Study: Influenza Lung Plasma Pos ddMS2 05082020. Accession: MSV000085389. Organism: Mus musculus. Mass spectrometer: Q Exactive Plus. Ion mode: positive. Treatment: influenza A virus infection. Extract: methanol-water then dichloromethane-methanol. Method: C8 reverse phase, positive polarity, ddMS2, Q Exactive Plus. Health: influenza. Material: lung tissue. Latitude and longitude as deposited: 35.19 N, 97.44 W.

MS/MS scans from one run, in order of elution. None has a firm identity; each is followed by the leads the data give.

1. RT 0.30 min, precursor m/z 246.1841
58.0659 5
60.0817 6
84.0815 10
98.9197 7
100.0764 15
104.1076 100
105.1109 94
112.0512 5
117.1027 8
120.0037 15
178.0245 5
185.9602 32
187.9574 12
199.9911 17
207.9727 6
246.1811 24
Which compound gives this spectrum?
Low-mass fragments fit 104.1076 C5H14NO+, 100.0764 C5H10NO+, 84.0815 C5H10N+, 60.0817 C3H10N+. Often a marker: 104.1076 (choline); isomers are possible. No formula scored well. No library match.

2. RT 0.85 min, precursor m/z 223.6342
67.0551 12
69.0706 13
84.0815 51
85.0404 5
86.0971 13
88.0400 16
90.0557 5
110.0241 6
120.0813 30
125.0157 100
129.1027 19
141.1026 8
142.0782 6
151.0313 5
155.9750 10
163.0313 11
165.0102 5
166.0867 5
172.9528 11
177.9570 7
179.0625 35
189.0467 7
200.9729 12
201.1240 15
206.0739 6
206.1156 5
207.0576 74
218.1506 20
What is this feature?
No formula scored well. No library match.

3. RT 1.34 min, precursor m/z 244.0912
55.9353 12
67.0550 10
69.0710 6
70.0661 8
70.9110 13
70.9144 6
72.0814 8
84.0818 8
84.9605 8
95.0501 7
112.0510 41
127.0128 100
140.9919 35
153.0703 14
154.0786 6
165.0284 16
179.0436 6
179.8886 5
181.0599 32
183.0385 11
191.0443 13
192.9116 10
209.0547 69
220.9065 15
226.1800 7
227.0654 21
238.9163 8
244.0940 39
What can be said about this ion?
Losses from the precursor: NH3 to 227.0654, H2O + NH3 to 209.0547, C5H8O4 to 112.0510. No formula scored well. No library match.

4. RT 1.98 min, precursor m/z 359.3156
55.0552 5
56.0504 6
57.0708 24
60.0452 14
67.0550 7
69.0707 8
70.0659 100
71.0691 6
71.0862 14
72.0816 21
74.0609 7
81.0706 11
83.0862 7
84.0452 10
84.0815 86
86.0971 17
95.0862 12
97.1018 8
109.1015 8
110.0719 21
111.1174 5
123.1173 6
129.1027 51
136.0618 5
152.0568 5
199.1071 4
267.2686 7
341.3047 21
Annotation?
Low-mass fragments fit 123.1173 C9H15+, 110.0719 C5H8N3+, 109.1015 C8H13+, 97.1018 C7H13+, 95.0862 C7H11+, 86.0971 C5H12N+, 84.0815 C5H10N+, 84.0452 C4H6NO+, 83.0862 C6H11+, 81.0706 C6H9+, 74.0609 C3H8NO+, 72.0816 C4H10N+, 71.0862 C5H11+, 70.0659 C4H8N+, 69.0707 C5H9+, 67.0550 C5H7+, 60.0452 C2H6NO+, 57.0708 C4H9+, 56.0504 C3H6N+, 55.0552 C4H7+. Often a marker: 110.0719 (histidine immonium), 86.0971 (leucine or isoleucine immonium), 84.0815 (lysine or pipecolate immonium); isomers are possible. No formula scored well. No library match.

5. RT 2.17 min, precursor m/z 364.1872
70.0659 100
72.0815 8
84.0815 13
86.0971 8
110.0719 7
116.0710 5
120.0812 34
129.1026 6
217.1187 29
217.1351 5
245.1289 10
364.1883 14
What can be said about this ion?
Ion C18H26N3O5+, likely [M+H]+ of C18H25N3O5; structure open.
Annotated peaks: 364.1883 C18H26N3O5+ (precursor); 245.1289 C14H17N2O2+ (C4H9NO3 lost); 217.1351 C13H17N2O+ (C5H9NO4 lost); 217.1187 C9H17N2O4+ (C9H9NO lost); 129.1026 C6H13N2O+; 120.0812 C8H10N+; 116.0710 C5H10NO2+; 110.0719 C5H8N3+; 86.0971 C5H12N+; 84.0815 C5H10N+; 72.0815 C4H10N+; 70.0659 C4H8N+

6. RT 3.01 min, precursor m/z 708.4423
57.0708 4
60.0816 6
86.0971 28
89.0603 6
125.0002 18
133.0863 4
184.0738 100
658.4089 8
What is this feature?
Best ion formula, uncertain: C35H67NO11P+.
Annotated peaks: 658.4089 C34H61NO9P+ (CH6O2 lost); 184.0738 C5H15NO4P+; 133.0863 C6H13O3+; 125.0002 C2H6O4P+; 89.0603 C4H9O2+; 86.0971 C5H12N+; 60.0816 C3H10N+; 57.0708 C4H9+

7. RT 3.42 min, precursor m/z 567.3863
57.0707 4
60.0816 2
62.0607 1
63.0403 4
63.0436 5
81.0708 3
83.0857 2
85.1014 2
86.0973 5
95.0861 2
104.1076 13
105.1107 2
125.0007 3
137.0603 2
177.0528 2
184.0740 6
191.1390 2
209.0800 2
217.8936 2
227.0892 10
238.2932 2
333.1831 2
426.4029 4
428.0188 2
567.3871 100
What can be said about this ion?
Low-mass fragments fit 104.1076 C5H14NO+, 95.0861 C7H11+, 86.0973 C5H12N+, 85.1014 C6H13+, 83.0857 C6H11+, 81.0708 C6H9+, 63.0436 C2H7O2+, 62.0607 C2H8NO+, 60.0816 C3H10N+, 57.0707 C4H9+. Often a marker: 104.1076 (choline); isomers are possible. No formula scored well. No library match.

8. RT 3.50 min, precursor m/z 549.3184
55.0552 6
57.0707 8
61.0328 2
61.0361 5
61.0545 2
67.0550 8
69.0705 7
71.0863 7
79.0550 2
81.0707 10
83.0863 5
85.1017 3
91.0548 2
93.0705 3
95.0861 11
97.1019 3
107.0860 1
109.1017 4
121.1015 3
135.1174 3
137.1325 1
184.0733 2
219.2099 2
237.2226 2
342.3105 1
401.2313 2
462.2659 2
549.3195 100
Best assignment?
Best ion formula, uncertain: C32H46NaO6+. Another ion of the same compound would help confirm this.
Annotated peaks: 549.3195 C32H46NaO6+ (precursor); 401.2313 C22H34NaO5+ (C10H12O lost); 237.2226 C16H29O+; 184.0733 C9H12O4+•; 137.1325 C10H17+; 135.1174 C10H15+; 121.1015 C9H13+; 109.1017 C8H13+; 107.0860 C8H11+; 97.1019 C7H13+; 95.0861 C7H11+; 93.0705 C7H9+; 91.0548 C7H7+; 85.1017 C6H13+; 83.0863 C6H11+; 81.0707 C6H9+; 79.0550 C6H7+; 71.0863 C5H11+; 69.0705 C5H9+; 67.0550 C5H7+; 57.0707 C4H9+; 55.0552 C4H7+

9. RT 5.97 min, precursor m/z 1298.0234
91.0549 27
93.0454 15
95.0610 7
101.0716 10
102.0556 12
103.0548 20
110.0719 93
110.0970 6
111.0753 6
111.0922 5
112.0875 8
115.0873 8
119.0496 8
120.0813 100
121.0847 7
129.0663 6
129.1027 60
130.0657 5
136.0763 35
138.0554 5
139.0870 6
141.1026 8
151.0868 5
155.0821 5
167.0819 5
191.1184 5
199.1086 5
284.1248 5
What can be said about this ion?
Low-mass fragments fit 129.0663 C5H9N2O2+, 120.0813 C8H10N+, 115.0873 C5H11N2O+, 112.0875 C5H10N3+, 111.0922 C6H11N2+, 110.0970 C7H12N+, 110.0719 C5H8N3+, 103.0548 C8H7+, 102.0556 C4H8NO2+, 101.0716 C4H9N2O+, 95.0610 C5H7N2+, 93.0454 C5H5N2+, 91.0549 C7H7+. Often a marker: 120.0813 (phenylalanine immonium), 110.0719 (histidine immonium), 91.0549 (benzyl or tropylium); isomers are possible. No formula scored well. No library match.

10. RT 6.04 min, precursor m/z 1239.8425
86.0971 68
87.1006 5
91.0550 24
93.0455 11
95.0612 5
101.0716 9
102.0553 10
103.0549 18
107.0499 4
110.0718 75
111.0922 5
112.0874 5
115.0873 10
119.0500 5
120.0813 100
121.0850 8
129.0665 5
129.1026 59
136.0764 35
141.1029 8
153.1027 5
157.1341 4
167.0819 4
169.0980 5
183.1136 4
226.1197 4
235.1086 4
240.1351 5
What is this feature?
Low-mass fragments fit 136.0764 C8H10NO+, 120.0813 C8H10N+, 115.0873 C5H11N2O+, 112.0874 C5H10N3+, 110.0718 C5H8N3+, 103.0549 C8H7+, 102.0553 C4H8NO2+, 101.0716 C4H9N2O+, 95.0612 C5H7N2+, 93.0455 C5H5N2+, 91.0550 C7H7+, 86.0971 C5H12N+. Often a marker: 136.0764 (tyrosine immonium), 120.0813 (phenylalanine immonium), 110.0718 (histidine immonium); isomers are possible. No formula scored well. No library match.

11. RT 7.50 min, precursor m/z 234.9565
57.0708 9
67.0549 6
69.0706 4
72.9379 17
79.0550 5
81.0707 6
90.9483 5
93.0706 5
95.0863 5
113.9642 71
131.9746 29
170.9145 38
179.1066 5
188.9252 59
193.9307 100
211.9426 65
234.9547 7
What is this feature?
Likely inorganic or metal-containing ion.
